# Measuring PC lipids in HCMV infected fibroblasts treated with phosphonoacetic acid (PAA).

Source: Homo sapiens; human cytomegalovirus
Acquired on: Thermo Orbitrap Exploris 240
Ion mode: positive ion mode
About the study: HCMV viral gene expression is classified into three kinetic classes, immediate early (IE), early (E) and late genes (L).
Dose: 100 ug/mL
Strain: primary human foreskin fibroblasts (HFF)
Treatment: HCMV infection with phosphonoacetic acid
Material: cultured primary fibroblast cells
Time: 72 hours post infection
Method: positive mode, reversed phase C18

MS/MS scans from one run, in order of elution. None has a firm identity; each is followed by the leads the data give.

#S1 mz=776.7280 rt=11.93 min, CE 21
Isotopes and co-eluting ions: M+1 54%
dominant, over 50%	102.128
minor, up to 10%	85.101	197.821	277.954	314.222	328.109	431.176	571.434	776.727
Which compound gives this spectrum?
Unassigned.

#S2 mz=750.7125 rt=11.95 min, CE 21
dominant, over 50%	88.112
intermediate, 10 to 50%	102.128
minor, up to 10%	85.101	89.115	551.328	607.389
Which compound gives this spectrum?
Tentative composition C51H92NO2+. Confidence 0.76. The spectrum may be mixed.

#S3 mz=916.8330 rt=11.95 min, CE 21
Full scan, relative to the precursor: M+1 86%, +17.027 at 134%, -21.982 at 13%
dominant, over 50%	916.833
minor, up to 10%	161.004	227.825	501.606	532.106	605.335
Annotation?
Tentative composition C58H110NO6+. This scan alone may not settle the call.

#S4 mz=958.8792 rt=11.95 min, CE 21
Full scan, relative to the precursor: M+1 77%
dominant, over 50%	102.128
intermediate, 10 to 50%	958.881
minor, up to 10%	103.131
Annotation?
Tentative composition C61H116NO6+. Confidence 0.67.

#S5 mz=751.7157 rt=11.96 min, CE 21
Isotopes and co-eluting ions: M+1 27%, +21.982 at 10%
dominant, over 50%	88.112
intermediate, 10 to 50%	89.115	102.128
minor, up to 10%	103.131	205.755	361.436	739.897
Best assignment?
Tentative composition C51H92NO2+. The selected precursor is its M+1 isotope peak. Confidence 0.74.

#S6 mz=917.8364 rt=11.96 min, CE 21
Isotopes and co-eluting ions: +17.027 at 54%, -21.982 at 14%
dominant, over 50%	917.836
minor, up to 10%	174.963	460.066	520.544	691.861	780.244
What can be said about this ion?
Tentative composition C58H110NO6+. The selected precursor is its M+1 isotope peak.

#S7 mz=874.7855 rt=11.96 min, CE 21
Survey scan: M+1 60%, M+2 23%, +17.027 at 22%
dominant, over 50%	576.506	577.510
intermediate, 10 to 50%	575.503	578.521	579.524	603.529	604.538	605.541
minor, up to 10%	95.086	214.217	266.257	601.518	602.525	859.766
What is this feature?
Ion formula C55H104NO6+; adduct and structure open.

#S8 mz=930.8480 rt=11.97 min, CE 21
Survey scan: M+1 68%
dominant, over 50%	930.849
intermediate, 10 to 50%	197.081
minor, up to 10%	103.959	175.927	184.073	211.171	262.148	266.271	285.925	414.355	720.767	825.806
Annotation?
Tentative composition C59H112NO6+.

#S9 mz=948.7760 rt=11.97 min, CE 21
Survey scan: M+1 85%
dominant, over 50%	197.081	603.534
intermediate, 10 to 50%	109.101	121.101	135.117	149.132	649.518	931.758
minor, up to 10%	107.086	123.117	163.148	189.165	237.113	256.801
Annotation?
Not annotated.

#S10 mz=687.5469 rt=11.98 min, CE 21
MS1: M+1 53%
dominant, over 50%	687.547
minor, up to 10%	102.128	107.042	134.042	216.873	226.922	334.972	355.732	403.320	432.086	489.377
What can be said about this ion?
Tentative composition C45H76KO2+. Another ion of the same compound would help confirm this.

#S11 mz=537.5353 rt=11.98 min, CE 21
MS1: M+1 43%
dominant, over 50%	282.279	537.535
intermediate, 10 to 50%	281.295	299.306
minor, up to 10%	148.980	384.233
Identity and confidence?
Tentatively N-[2-(hexadecanoylamino)ethyl]hexadecanamide, CCCCCCCCCCCCCCCC(=O)NCCNC(=O)CCCCCCCCCCCCCCC or a related isomer (C34H68N2O2, [M+H]+). Confidence 0.51.
Structure candidates for C34H68N2O2 [M+H]+, most likely first: N-[2-(hexadecanoylamino)ethyl]hexadecanamide, CCCCCCCCCCCCCCCC(=O)NCCNC(=O)CCCCCCCCCCCCCCC 0.40 | something else 0.60
Assigned peaks: 281.295 = C18H37N2+ | 282.279 = C18H36NO+ | 299.306 = C18H39N2O+ | 537.535 = precursor

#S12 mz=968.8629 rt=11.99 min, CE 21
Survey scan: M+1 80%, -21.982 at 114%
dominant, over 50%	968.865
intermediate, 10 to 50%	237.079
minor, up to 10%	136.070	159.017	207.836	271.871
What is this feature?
Tentative composition C62H114NO6+. This scan alone may not settle the call.

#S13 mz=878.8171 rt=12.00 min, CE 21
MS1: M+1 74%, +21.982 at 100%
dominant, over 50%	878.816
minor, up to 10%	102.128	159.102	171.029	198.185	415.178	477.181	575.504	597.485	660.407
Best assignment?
Tentative composition C55H108NO6+. This scan alone may not settle the call.

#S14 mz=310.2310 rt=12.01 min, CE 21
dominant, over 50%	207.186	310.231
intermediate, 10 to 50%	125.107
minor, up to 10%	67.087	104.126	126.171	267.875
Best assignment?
[M+H]+ of C17H31N3S; best candidate, uncertain: N,N'-dicyclohexylthiomorpholine-4-carboximidamide, C1CCC(N=C(NC2CCCCC2)N2CCSCC2)CC1. This scan alone may not settle the call. Confidence 0.52.
Structure candidates for C17H31N3S [M+H]+, most likely first: N,N'-dicyclohexylthiomorpholine-4-carboximidamide, C1CCC(N=C(NC2CCCCC2)N2CCSCC2)CC1 0.52 | something else 0.48
Assigned peaks: 125.107 = C7H13N2+ | 207.186 = C13H23N2+ | 310.231 = precursor

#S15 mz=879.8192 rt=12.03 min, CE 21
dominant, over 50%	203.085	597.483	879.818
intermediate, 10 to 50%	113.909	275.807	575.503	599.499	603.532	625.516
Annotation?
Tentative composition C55H108NO6+. The selected precursor is its M+1 isotope peak. The spectrum may be mixed.

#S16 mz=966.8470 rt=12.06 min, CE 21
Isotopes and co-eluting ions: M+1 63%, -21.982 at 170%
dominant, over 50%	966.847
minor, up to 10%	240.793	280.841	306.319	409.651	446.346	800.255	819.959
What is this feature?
Tentative composition C62H112NO6+. This scan alone may not settle the call.

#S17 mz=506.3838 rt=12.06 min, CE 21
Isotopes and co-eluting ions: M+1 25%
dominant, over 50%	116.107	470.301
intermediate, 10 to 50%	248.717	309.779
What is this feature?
Tentative composition C30H52NO5+.

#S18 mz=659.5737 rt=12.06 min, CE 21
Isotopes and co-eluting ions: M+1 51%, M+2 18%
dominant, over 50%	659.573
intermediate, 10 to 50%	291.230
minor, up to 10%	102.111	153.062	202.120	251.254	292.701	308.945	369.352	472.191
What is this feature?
A weak lead: CE 17:1, C44H76O2, [M+Na]+. Another ion of the same compound would help confirm this. Confidence 0.69.
Assigned peaks: 291.230 = C17H32NaO2+ | 369.352 = C27H45+ | 659.573 = precursor

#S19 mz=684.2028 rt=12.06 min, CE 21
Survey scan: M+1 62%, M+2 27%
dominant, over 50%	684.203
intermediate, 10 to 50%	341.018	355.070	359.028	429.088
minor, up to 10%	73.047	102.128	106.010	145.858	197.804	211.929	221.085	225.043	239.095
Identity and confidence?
Likely siloxane background ion. Confidence 0.95.

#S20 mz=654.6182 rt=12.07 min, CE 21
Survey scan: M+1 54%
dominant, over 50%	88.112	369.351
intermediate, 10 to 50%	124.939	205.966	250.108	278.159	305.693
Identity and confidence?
Tentative composition C44H80NO2+. Confidence 0.74.
Assigned peaks: 369.351 = C27H45+

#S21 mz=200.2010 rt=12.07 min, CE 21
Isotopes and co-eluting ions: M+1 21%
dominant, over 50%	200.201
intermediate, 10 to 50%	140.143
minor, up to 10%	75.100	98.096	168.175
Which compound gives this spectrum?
Likely formula C12H25NO ([M+H]+, ion C12H26NO+). Confidence 0.88.
Assigned peaks: 140.143 = C9H18N+ | 200.201 = precursor

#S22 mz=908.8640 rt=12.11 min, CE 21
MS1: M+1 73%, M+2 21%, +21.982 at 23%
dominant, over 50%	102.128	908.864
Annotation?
Ion formula C57H114NO6+; adduct and structure open. Likely class: Glycerolipids. This scan alone may not settle the call. Confidence 0.98.

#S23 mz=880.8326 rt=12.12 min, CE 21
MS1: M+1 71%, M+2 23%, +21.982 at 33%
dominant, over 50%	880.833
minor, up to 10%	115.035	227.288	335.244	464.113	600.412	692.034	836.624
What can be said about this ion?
Tentative composition C55H110NO6+. This scan alone may not settle the call.

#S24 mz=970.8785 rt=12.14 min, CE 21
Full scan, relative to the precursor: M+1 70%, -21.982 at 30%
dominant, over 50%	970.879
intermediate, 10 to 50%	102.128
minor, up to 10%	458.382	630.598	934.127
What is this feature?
Tentative composition C62H116NO6+. This scan alone may not settle the call.

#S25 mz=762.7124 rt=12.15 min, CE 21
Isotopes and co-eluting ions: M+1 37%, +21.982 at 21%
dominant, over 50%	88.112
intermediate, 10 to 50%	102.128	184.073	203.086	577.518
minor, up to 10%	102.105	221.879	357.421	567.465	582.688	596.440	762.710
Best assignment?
Not annotated.

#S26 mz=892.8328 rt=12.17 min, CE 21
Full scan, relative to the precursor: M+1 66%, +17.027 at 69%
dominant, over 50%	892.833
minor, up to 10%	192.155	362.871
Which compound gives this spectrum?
Tentative composition C56H110NO6+. This scan alone may not settle the call.

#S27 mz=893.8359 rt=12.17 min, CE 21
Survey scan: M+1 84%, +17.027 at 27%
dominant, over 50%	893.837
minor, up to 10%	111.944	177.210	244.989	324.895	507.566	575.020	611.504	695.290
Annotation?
Tentative composition C56H110NO6+. The selected precursor is its M+1 isotope peak.

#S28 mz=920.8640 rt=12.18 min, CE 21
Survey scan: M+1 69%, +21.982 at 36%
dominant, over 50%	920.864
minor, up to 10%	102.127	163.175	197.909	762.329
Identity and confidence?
Tentative composition C58H114NO6+.

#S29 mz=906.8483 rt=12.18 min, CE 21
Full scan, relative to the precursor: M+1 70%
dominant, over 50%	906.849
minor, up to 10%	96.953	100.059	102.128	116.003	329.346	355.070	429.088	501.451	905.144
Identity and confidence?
Ion formula C57H112NO6+; adduct and structure open. This scan alone may not settle the call.
